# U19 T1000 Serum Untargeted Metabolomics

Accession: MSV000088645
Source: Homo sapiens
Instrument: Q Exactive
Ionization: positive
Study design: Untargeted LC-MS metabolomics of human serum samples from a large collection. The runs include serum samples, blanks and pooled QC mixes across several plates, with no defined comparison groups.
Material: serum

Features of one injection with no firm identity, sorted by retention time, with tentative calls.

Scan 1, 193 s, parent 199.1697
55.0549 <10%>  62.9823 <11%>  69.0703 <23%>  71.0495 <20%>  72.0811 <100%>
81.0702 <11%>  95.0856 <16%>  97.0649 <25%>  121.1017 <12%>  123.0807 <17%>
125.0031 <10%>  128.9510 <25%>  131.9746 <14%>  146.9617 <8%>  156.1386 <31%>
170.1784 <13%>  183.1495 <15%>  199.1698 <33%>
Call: Best ion formula, uncertain: C12H23O2+. Some main peaks are unassigned, so the spectrum may be mixed.

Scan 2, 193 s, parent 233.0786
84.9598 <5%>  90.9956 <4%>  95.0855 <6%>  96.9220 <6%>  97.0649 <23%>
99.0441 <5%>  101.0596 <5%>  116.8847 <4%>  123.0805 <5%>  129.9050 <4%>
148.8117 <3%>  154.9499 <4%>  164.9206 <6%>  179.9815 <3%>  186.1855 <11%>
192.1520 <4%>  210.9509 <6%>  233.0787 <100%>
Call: The ion is C11H14NaO4+. A better scan would help confirm this.

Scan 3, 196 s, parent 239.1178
60.0813 <7%>  89.0600 <8%>  91.8921 <7%>  97.0651 <6%>(C6H9O+)  100.1123 <12%>
109.0651 <8%>(C7H9O+)  118.0655 <9%>(C8H8N+)  123.0810 <14%>(C8H11O+)  137.0605 <7%>  146.0603 <28%>(C9H8NO+ loss of C6H7N)
147.0682 <32%>(C9H9NO+•)  160.0761 <7%>(C10H10NO+ loss of C5H5N)  167.1545 <6%>  181.0501 <11%>  198.0923 <15%>(C13H12NO+ loss of C2H3N)
211.1235 <7%>(C14H15N2+ loss of CO)  224.0951 <8%>(C14H12N2O+•)  239.1181 <100%>(C15H15N2O+ precursor)
Call: Best ion formula, uncertain: C15H15N2O+. A better scan would help confirm this. Estimated probability 0.82.

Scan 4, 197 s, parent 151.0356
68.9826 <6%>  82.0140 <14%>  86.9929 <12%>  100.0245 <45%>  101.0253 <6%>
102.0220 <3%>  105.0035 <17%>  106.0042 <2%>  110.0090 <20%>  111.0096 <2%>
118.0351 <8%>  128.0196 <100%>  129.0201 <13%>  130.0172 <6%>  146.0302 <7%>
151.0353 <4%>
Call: Reads as magnesium adduct ion (MgC5H7N2O2+). Estimated probability 0.79.

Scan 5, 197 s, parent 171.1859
72.0448 <2%>  72.0811 <10%>(C4H10N+ loss of C6H13N)  86.0966 <6%>(C5H12N+ loss of C5H11N)  88.9527 <11%>  89.0711 <3%>
100.1122 <100%>(C6H14N+ loss of C4H9N)  101.1156 <6%>  106.9634 <2%>  113.1075 <9%>(C6H13N2+ loss of C4H10)  128.1437 <5%>(C8H18N+ loss of C2H5N)
130.9669 <3%>  142.1468 <42%>  143.1502 <3%>  148.9772 <2%>  171.1859 <11%>(C10H23N2+ precursor)
Call: Likely formula C10H22N2 ([M+H]+, ion C10H23N2+). Estimated probability 0.89.
Possible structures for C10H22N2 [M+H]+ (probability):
N,N,N',N'-tetraethylethene-1,2-diamine, CCN(C=CN(CC)CC)CC 17%
other 83%

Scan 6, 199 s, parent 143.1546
56.9653 <2%>  70.0130 <2%>  72.0811 <19%>(C4H10N+ loss of C4H9N)  79.0182 <3%>  84.9599 <79%>
85.0762 <10%>(C4H9N2+ loss of C4H10)  86.0966 <3%>  98.0966 <3%>  100.1122 <80%>(C6H14N+ loss of C2H5N)  101.1156 <5%>
102.9704 <11%>  113.1074 <2%>  114.1154 <100%>  115.1188 <7%>  120.0238 <3%>
120.9811 <3%>  121.9665 <8%>  143.1547 <15%>(C8H19N2+ precursor)
Call: Likely formula C8H18N2 ([M+H]+, ion C8H19N2+). Estimated probability 0.75.

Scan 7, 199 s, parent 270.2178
59.0498 <4%>(C3H7O+)  74.0969 <7%>(C4H12N+)  91.9457 <4%>  95.0497 <4%>(C6H7O+)  95.0857 <6%>(C7H11+)
95.1042 <5%>  115.0758 <6%>(C6H11O2+)  126.1279 <9%>(C8H16N+)  135.0032 <10%>  153.0909 <5%>(C9H13O2+)
156.8947 <5%>  192.1389 <10%>(C12H18NO+ loss of C2H10N2O)  210.1857 <100%>(C13H24NO+ loss of CH4N2O)  211.1891 <24%>  227.2123 <19%>(C13H27N2O+ loss of HNCO)
Call: Likely formula C14H27N3O2 ([M+H]+, ion C14H28N3O2+). Estimated probability 0.86.

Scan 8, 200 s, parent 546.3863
52.0103 <7%>  59.0496 <85%>(C3H7O+)  66.9193 <7%>  87.0443 <13%>(C4H7O2+)  89.0598 <100%>(C4H9O2+)
96.0518 <7%>  101.0599 <15%>(C5H9O2+)  103.0756 <55%>(C5H11O2+)  105.0911 <7%>(C5H13O2+)  133.0862 <25%>(C6H13O3+)
147.1017 <25%>(C7H15O3+)  161.1167 <9%>(C8H17O3+)  191.1281 <11%>(C9H19O4+)  205.1436 <12%>(C10H21O4+)  275.7502 <7%>
286.1629 <9%>  372.7634 <8%>  384.3106 <8%>(C22H42NO4+)
Call: Best ion formula, uncertain: C25H56NO11+. Likely class: Organooxygen compounds. Estimated probability 0.61.
Possible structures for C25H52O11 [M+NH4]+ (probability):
CCCCOCCOCCOCCOCCOCCOCCOCCOCCOCCOCCOC 24%
other 76%

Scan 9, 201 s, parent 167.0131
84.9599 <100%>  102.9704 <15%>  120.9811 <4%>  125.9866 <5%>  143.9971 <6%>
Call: Reads as inorganic or metal-containing ion. Estimated probability 0.80.

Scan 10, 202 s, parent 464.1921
55.0433 <4%>  74.0966 <4%>(C4H12N+)  74.9558 <5%>  83.9702 <4%>  90.9767 <5%>
137.0603 <10%>(C8H9O2+)  151.1629 <4%>  186.7981 <5%>  203.0707 <77%>(C12H11O3+)  228.1993 <5%>
239.7847 <5%>  272.1067 <5%>  288.1596 <100%>(C17H22NO3+)  289.1633 <13%>  394.8859 <5%>
415.2043 <5%>
Call: Likely formula C23H29NO9 ([M+H]+, ion C23H30NO9+). Likely class: Organooxygen compounds. A better scan would help confirm this. Estimated probability 0.90.
Possible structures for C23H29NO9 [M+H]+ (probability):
COc1cc(C=CC=CC(=O)N2CCCCC2)ccc1OC1OC(C(=O)O)C(O)C(O)C1O (in silico) 18%
other 82%

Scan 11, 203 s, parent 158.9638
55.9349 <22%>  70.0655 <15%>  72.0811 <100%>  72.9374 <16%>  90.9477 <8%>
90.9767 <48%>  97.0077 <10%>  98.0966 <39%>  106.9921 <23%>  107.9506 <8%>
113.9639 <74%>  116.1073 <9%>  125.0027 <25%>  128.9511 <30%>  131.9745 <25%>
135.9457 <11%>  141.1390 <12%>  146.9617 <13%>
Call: No confident match or formula.

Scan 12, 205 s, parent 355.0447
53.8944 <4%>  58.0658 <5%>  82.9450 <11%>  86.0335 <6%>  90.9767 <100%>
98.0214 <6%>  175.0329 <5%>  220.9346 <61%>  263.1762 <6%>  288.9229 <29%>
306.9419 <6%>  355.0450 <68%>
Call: Reads as inorganic or metal-containing ion. Estimated probability 0.80.

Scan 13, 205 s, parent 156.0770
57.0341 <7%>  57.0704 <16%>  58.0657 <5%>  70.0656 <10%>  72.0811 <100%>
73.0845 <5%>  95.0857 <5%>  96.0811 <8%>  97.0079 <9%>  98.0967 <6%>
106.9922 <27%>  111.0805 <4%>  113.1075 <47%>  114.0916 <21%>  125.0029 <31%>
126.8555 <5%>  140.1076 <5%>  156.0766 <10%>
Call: Best ion formula, uncertain: C6H10N3O2+.

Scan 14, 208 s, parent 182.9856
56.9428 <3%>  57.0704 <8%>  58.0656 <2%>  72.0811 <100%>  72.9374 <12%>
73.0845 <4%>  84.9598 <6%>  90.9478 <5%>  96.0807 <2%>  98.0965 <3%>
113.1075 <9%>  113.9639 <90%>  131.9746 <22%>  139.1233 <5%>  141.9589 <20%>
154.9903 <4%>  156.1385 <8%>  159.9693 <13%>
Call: Reads as iron adduct ion (FeC5H7N2O2+). Estimated probability 0.82.

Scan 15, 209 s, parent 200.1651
67.0547 <43%>(C5H7+)  69.0702 <21%>(C5H9+)  71.0495 <24%>(C4H7O+)  81.0701 <73%>(C6H9+)  85.0650 <51%>(C5H9O+)
86.0966 <33%>  95.0856 <93%>(C7H11+)  115.9796 <19%>  128.1437 <100%>  128.9510 <51%>
131.9746 <39%>  135.9457 <20%>  147.1172 <59%>(C11H15+ loss of 2 H2O + NH3)  158.9614 <20%>  159.9695 <24%>
165.1277 <23%>(C11H17O+ loss of H2O + NH3)  170.1780 <23%>  183.1387 <22%>(C11H19O2+ loss of NH3)
Call: Best ion formula, uncertain: C11H22NO2+. A better scan would help confirm this. Estimated probability 0.83.

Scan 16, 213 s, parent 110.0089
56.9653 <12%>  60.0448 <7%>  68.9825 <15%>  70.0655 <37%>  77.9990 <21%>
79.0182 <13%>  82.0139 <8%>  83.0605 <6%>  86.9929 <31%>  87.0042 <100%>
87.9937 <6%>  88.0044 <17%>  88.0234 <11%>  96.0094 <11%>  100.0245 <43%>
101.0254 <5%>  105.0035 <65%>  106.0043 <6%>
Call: Reads as magnesium adduct ion (MgC3H4NO2+). Estimated probability 0.94.

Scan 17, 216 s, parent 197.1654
58.0656 <12%>(C3H8N+)  62.9822 <28%>  73.0400 <17%>(C2H5N2O+)  81.0701 <7%>(C6H9+)  83.0858 <10%>(C6H11+)
95.0858 <15%>(C7H11+)  97.0650 <11%>(C6H9O+)  106.9922 <7%>  125.0027 <12%>  137.1328 <20%>(C10H17+ loss of CH4N2O)
141.1391 <14%>(C8H17N2+ loss of C3H4O)  153.1390 <42%>(C9H17N2+ loss of C2H4O)  158.0031 <15%>  168.1623 <13%>  170.1777 <16%>
174.9842 <7%>  176.0135 <8%>  197.1654 <100%>(C11H21N2O+ precursor)
Call: Best ion formula, uncertain: C11H21N2O+. A better scan would help confirm this. Estimated probability 0.69.

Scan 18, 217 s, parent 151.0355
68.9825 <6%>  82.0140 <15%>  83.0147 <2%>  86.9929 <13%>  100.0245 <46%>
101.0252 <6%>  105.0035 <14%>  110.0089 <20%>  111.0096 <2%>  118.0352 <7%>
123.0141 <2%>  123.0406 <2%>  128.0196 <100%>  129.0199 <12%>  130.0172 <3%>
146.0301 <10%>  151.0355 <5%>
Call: Reads as magnesium adduct ion (MgC5H7N2O2+). Estimated probability 0.79.

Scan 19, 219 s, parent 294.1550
72.0812 <2%>  80.9482 <4%>  90.9768 <35%>  91.8912 <3%>  105.0185 <2%>
126.1283 <3%>  129.0188 <6%>(C5H5O4+)  133.0502 <6%>(C5H9O4+)  157.0498 <100%>(C7H9O4+)  158.0533 <10%>
158.9644 <16%>  171.1384 <4%>  203.0920 <12%>(C9H15O5+ loss of C3H9NO2)  226.9517 <3%>
Call: Likely Triethyl citrate, CCOC(=O)CC(O)(CC(=O)OCC)C(=O)OCC (C12H20O7, [M+NH4]+). Estimated probability 0.89.
Possible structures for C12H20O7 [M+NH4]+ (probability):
Triethyl citrate, CCOC(=O)CC(O)(CC(=O)OCC)C(=O)OCC 89%
other 11%

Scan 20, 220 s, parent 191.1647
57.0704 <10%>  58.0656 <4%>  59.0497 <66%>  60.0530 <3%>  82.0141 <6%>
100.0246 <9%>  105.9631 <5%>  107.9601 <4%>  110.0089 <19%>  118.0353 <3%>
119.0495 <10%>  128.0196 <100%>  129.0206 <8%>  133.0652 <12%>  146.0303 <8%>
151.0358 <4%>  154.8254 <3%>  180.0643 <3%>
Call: Likely formula C10H22O3 ([M+H]+, ion C10H23O3+). Some main peaks are unassigned, so the spectrum may be mixed.

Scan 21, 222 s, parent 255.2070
73.0400 <12%>(C2H5N2O+)  81.0702 <19%>(C6H9+)  95.0856 <29%>(C7H11+)  109.1015 <43%>(C8H13+)  121.1015 <11%>(C9H13+)
123.1171 <40%>(C9H15+)  128.9537 <14%>  135.1171 <10%>(C10H15+)  141.1027 <24%>(C7H13N2O+)  158.9283 <12%>
165.1641 <100%>(C12H21+ loss of C2H6N2O2)  166.1674 <17%>  167.0858 <12%>  182.1909 <15%>(C12H24N+ loss of C2H3NO2)  225.1967 <60%>(C13H25N2O+ loss of CH2O)
232.9283 <25%>  250.9387 <13%>  255.2071 <97%>(C14H27N2O2+ precursor)
Call: Best ion formula, uncertain: C14H27N2O2+. Estimated probability 0.85.

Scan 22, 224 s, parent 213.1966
61.0401 <12%>  69.0703 <13%>(C5H9+)  72.0811 <15%>(C4H10N+)  73.0400 <100%>(C2H5N2O+)  81.0701 <11%>(C6H9+)
82.9452 <10%>  83.0857 <21%>(C6H11+)  88.0759 <12%>(C4H10NO+)  95.0856 <25%>(C7H11+)  97.1013 <20%>(C7H13+)
100.1122 <20%>(C6H14N+)  119.0858 <10%>  126.1280 <16%>(C8H16N+ loss of C4H9NO)  141.1390 <12%>(C8H17N2+ loss of C4H8O)  161.1323 <18%>
169.1701 <11%>(C10H21N2+ loss of C2H4O)  179.1434 <12%>  213.1965 <80%>(C12H25N2O+ precursor)
Call: Likely formula C12H24N2O ([M+H]+, ion C12H25N2O+). Estimated probability 0.86.

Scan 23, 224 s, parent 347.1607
80.9481 <40%>  82.9451 <11%>  85.0286 <13%>(C4H5O2+)  90.9767 <17%>  115.0390 <20%>(C5H7O3+)
136.0761 <17%>(C8H10NO+)  174.0917 <21%>(C11H12NO+)  190.0868 <10%>(C11H12NO2+)  215.1179 <9%>(C13H15N2O+)  216.1023 <16%>(C13H14NO2+)
231.1131 <16%>(C13H15N2O2+)  233.1287 <15%>(C13H17N2O2+)  241.0976 <41%>(C14H13N2O2+)  255.1131 <46%>(C15H15N2O2+ loss of C3H8O3)  283.1078 <100%>(C16H15N2O3+ loss of C2H8O2)
284.1111 <19%>  315.1340 <27%>(C17H19N2O4+ loss of CH4O)  329.1496 <12%>(C18H21N2O4+ loss of H2O)
Call: Likely formula C18H22N2O5 ([M+H]+, ion C18H23N2O5+). Estimated probability 0.89.

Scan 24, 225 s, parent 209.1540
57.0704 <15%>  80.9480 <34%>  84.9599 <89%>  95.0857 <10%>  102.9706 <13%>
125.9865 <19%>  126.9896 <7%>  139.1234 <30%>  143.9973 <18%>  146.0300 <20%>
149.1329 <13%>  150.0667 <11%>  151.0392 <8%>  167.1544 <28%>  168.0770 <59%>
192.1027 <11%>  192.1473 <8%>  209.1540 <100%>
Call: Best ion formula, uncertain: C13H21O2+. A better scan would help confirm this. Some main peaks are unassigned, so the spectrum may be mixed.

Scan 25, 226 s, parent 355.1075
90.9768 <86%>  137.8745 <5%>  146.8794 <5%>  159.0799 <6%>(C11H11O+)  168.0772 <8%>(C7H10N3O2+)
200.0825 <7%>(C11H10N3O+)  203.8976 <5%>  220.9350 <42%>  243.0884 <8%>(C12H11N4O2+)  244.0954 <20%>(C12H12N4O2+•)
247.9295 <5%>  257.1031 <12%>(C13H13N4O2+ loss of CH6O3S)  259.1192 <79%>(C13H15N4O2+ loss of CH4O3S)  260.1228 <10%>  288.9224 <21%>
305.0708 <100%>(C13H13N4O3S+ loss of CH6O2)  306.0742 <14%>  312.8015 <5%>
Call: Likely formula C14H18N4O5S ([M+H]+, ion C14H19N4O5S+). A better scan would help confirm this. Estimated probability 0.90.
